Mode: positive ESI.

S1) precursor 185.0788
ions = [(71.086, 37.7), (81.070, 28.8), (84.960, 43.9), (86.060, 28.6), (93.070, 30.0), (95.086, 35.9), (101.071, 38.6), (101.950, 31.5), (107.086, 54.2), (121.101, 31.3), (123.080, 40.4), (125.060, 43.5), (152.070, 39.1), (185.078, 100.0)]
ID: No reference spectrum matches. No confident formula. Precursor loses C2H4O2 to 125.060. Small ions: 71.086 C5H11+. Elutes at 9.8 min.

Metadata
Acquired on: Q Exactive
Preparation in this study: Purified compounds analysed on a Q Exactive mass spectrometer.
This injection: method: Q Exactive; run type: standard
Project: Theonella swinhoei standards
Accession: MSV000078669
